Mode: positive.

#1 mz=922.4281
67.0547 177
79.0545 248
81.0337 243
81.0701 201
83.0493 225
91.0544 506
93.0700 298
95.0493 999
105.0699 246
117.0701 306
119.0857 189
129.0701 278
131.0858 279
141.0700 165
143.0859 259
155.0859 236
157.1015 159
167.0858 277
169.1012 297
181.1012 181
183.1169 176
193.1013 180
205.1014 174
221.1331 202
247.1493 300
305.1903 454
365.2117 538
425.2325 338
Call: By mass alone: 169.1012 C13H13+, 157.1015 C12H13+, 155.0859 C12H11+, 143.0859 C11H11+, 141.0700 C11H9+, 131.0858 C10H11+, 129.0701 C10H9+, 119.0857 C9H11+, 117.0701 C9H9+, 105.0699 C8H9+, 95.0493 C6H7O+, 93.0700 C7H9+, 91.0544 C7H7+, 83.0493 C5H7O+, 81.0701 C6H9+, 81.0337 C5H5O+, 79.0545 C6H7+, 67.0547 C5H7+. Formula: undetermined. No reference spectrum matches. Observed at 5.6 min.

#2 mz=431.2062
81.0705 199 C6H9+
93.0703 181 C7H9+
95.0494 133 C6H7O+
95.0858 247 C7H11+
97.1018 126 C7H13+
105.0337 567 C7H5O+
105.0704 125 C8H9+
107.0861 197 C8H11+
109.1017 127 C8H13+
119.0857 122 C9H11+
121.1017 70 C9H13+
125.0968 210 C8H13O+
131.0490 101 C9H7O+
145.0649 501 C10H9O+
145.1019 68 C11H13+
147.1179 75 C11H15+
149.0600 859 C9H9O2+
157.1017 68 C12H13+
163.0761 135 C10H11O2+
185.0005 216
189.0918 125 C12H13O2+
221.1173 506 C13H17O3+
239.1068 63 C16H15O2+
239.1295 197
265.1432 999 C15H21O4+
266.1483 62
315.1566 260
343.1557 286 C20H23O5+ (loss of C4H8O2)
Call: Tentative composition C24H31O7+. This scan alone may not settle the call. Confidence 0.75. Observed at 5.6 min.

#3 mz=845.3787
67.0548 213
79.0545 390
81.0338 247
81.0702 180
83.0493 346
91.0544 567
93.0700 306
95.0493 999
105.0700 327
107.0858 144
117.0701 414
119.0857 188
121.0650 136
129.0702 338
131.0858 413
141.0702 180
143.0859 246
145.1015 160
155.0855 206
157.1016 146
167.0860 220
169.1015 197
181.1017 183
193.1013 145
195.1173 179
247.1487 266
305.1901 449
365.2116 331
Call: By mass alone: 169.1015 C13H13+, 157.1016 C12H13+, 155.0855 C12H11+, 145.1015 C11H13+, 143.0859 C11H11+, 141.0702 C11H9+, 131.0858 C10H11+, 129.0702 C10H9+, 121.0650 C8H9O+, 119.0857 C9H11+, 117.0701 C9H9+, 107.0858 C8H11+, 105.0700 C8H9+, 95.0493 C6H7O+, 93.0700 C7H9+, 91.0544 C7H7+, 83.0493 C5H7O+, 81.0702 C6H9+, 81.0338 C5H5O+, 79.0545 C6H7+, 67.0548 C5H7+. Formula: undetermined. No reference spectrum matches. Observed at 5.6 min.

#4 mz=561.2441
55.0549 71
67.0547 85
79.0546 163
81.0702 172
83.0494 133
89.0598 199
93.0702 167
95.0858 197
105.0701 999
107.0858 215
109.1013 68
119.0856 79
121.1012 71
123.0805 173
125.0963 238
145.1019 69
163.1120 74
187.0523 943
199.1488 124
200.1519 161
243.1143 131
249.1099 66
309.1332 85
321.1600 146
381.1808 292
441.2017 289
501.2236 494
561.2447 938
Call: Mass differences fit C2H4O2 to 501.2236, C6H12O6 to 381.1808. By mass alone: 163.1120 C11H15O+, 145.1019 C11H13+, 125.0963 C8H13O+, 123.0805 C8H11O+, 121.1012 C9H13+, 119.0856 C9H11+, 109.1013 C8H13+, 107.0858 C8H11+, 105.0701 C8H9+, 95.0858 C7H11+, 93.0702 C7H9+, 89.0598 C4H9O2+, 83.0494 C5H7O+, 81.0702 C6H9+, 79.0546 C6H7+, 67.0547 C5H7+, 55.0549 C4H7+. Formula: undetermined. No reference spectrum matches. Observed at 5.6 min.

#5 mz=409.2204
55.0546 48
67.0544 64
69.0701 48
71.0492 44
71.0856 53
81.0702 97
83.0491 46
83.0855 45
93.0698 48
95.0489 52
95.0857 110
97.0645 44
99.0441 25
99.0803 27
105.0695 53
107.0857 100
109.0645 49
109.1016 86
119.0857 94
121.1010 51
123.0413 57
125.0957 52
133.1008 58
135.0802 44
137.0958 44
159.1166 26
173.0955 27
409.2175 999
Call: By mass alone: 159.1166 C12H15+, 133.1008 C10H13+, 121.1010 C9H13+, 119.0857 C9H11+, 109.1016 C8H13+, 107.0857 C8H11+, 105.0695 C8H9+, 99.0441 C5H7O2+, 95.0857 C7H11+, 93.0698 C7H9+, 83.0855 C6H11+, 83.0491 C5H7O+, 81.0702 C6H9+, 71.0856 C5H11+, 71.0492 C4H7O+, 69.0701 C5H9+, 67.0544 C5H7+, 55.0546 C4H7+. Candidate ion formulas, none certain: C22H33O7+ (95% of fragment height). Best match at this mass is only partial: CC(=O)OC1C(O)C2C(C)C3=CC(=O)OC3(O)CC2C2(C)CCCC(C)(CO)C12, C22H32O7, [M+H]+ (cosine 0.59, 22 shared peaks). Observed at 5.6 min.

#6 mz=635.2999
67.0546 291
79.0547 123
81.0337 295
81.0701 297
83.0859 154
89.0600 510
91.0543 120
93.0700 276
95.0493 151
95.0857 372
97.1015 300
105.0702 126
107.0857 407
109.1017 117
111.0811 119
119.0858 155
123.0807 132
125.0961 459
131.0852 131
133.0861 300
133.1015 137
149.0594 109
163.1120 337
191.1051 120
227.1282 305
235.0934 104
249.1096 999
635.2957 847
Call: By mass alone: 163.1120 C11H15O+, 133.1015 C10H13+, 133.0861 C6H13O3+, 131.0852 C10H11+, 125.0961 C8H13O+, 123.0807 C8H11O+, 119.0858 C9H11+, 111.0811 C7H11O+, 109.1017 C8H13+, 107.0857 C8H11+, 105.0702 C8H9+, 97.1015 C7H13+, 95.0857 C7H11+, 95.0493 C6H7O+, 93.0700 C7H9+, 91.0543 C7H7+, 89.0600 C4H9O2+, 83.0859 C6H11+, 81.0701 C6H9+, 81.0337 C5H5O+, 79.0547 C6H7+, 67.0546 C5H7+. Candidate ion formulas, none certain: C32H47N2O9S+ (100% of fragment height). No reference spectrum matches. Observed at 5.6 min.

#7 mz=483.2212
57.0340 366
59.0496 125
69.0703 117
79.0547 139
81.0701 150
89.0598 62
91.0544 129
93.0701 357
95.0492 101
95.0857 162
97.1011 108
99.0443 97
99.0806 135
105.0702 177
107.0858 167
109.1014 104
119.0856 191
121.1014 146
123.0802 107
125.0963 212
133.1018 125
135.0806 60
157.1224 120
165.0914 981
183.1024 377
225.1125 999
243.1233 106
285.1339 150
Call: By mass alone: 157.1224 C9H17O2+, 135.0806 C9H11O+, 133.1018 C10H13+, 125.0963 C8H13O+, 121.1014 C9H13+, 119.0856 C9H11+, 109.1014 C8H13+, 107.0858 C8H11+, 105.0702 C8H9+, 99.0806 C6H11O+, 99.0443 C5H7O2+, 97.1011 C7H13+, 95.0857 C7H11+, 95.0492 C6H7O+, 93.0701 C7H9+, 91.0544 C7H7+, 89.0598 C4H9O2+, 81.0701 C6H9+, 79.0547 C6H7+, 69.0703 C5H9+, 59.0496 C3H7O+, 57.0340 C3H5O+. Candidate ion formulas, none certain: C24H35O10+ (100% of fragment height). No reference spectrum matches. Observed at 5.6 min.

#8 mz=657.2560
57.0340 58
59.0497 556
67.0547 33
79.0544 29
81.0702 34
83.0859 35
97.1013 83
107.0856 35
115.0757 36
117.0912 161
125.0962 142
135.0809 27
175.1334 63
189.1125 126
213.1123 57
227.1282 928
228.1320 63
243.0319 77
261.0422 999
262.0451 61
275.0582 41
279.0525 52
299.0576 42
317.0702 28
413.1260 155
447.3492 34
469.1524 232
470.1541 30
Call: By mass alone: 125.0962 C8H13O+, 117.0912 C6H13O2+, 97.1013 C7H13+, 59.0497 C3H7O+, 57.0340 C3H5O+. Formula: undetermined. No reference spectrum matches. Observed at 5.6 min.

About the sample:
Sample origin: Homo sapiens
Mass spectrometer: Q Exactive
This injection: material: feces; method: C18 RP-UHPLC Q Exactive positive; swab type: S2; extract: 90% methanol
Project: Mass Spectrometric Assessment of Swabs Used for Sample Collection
Keywords: Swab, metabolomics, GNPS, feces
Repository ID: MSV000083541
